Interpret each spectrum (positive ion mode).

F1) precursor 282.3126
55.0521   90
57.0702   129 C4H9+
58.0666   999 C3H8N+
59.0487   25
59.0622   75
61.0798   60
69.0696   211 C5H9+
71.0709   90
71.0890   84
73.0292   79
116.0618   42
130.0702   94
169.1042   199
196.9663   37
207.2508   131
255.1356   85
Result: Likely formula C19H39N ([M+H]+, ion C19H40N+). It comes off at 439 s.
Structure candidates for C19H41NO [M+H-H2O]+, most likely first: 3-hexadecoxypropan-1-amine, CCCCCCCCCCCCCCCCOCCCN 0.17 | something else 0.83

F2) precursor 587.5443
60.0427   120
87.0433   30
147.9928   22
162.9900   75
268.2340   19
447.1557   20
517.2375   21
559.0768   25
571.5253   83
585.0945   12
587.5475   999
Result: Fragments with one fitting formula: 87.0433 C4H7O2+, 60.0427 C2H6NO+. It comes off at 440 s.

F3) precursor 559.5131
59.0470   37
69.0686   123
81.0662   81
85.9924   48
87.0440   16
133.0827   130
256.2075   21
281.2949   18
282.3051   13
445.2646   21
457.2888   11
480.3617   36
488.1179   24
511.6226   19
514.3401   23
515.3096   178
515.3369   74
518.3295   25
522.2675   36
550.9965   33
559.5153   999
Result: Fragments with one fitting formula: 87.0440 C4H7O2+, 69.0686 C5H9+. It comes off at 451 s.

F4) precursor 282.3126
57.0681   360 C4H9+
58.0648   999 C3H8N+
121.8685   244
126.1263   34
142.0775   85
Result: Likely formula C19H39N ([M+H]+, ion C19H40N+). It comes off at 453 s.

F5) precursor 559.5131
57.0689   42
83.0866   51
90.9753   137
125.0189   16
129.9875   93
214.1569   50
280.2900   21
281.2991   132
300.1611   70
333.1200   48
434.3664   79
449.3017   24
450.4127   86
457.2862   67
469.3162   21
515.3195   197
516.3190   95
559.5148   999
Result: Fragments with one fitting formula: 83.0866 C6H11+, 57.0689 C4H9+. It comes off at 456 s.

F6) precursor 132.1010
56.0471   677
58.0643   999 C3H8N+ loss of C3H6O2
59.0734   25
60.0841   615
73.0294   640 C3H5O2+ loss of C3H9N
77.0422   147
Result: Likely formula C6H13NO2 ([M+H]+, ion C6H14NO2+). A better scan would help confirm this. It comes off at 458 s.
Structure candidates for C6H13NO2 [M+H]+, most likely first: Alanine betaine, CC(C(=O)[O-])[N+](C)(C)C 0.11 | something else 0.89

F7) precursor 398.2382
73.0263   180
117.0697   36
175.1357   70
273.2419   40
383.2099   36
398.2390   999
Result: Fragments with one fitting formula: 73.0263 C3H5O2+. Candidate ion formulas, none certain: C17H36NO9+ (score 0.13, explains 100%). It comes off at 459 s.

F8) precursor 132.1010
58.0662   999 C3H8N+ loss of C3H6O2
59.0712   149
65.0367   50 C5H5+ loss of CH9NO2
73.0272   166 C3H5O2+ loss of C3H9N
86.0980   87 C5H12N+ loss of CH2O2
88.9393   28
89.9417   129
103.0498   173
103.0585   133
Result: Composition C6H14NO2+; not identified further. A better scan would help confirm this. It comes off at 462 s.
Structure candidates, most likely first: (2-hydroxy-3-oxopropyl)-trimethylazanium, C[N+](C)(C)CC(O)C=O as [M]+ 0.04 | acetyloxymethyl(trimethyl)azanium, CC(=O)OC[N+](C)(C)C as [M]+ 0.04 | Beta-alanine betaine, C[N+](C)(C)CCC(=O)[O-] as [M]+ 0.04 | something else 0.88

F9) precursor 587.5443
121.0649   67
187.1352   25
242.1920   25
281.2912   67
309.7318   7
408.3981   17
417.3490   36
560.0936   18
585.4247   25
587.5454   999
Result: Candidate ion formulas, none certain: C38H71N2O2+ (score 0.11, explains 75%). It comes off at 464 s.

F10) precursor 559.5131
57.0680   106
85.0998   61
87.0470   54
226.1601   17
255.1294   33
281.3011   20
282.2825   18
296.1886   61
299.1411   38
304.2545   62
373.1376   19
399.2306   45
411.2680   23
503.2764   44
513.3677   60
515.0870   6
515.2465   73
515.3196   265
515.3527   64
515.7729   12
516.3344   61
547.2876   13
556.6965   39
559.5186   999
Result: Fragments with one fitting formula: 85.0998 C6H13+, 57.0680 C4H9+. It comes off at 468 s.

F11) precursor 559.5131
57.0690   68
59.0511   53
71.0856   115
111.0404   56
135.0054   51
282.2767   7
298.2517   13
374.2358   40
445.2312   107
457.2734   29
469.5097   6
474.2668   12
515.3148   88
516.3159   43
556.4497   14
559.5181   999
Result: Fragments with one fitting formula: 71.0856 C5H11+, 57.0690 C4H9+. It comes off at 474 s.

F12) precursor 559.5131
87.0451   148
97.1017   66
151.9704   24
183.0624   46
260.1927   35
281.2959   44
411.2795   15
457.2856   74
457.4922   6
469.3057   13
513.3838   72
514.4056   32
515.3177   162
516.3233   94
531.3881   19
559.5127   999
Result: Fragments with one fitting formula: 97.1017 C7H13+, 87.0451 C4H7O2+. It comes off at 478 s.

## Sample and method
Organisms in the study include: Scopulariopsis sp, Beauveria sp.
Instrument: 6545 Quadrupole Time-of-Flight
Sample: material: fungal culture extract; strain: CMB-F052; extract: ethyl acetate
Dataset: FISH LIBRARY Lipodepsipeptides
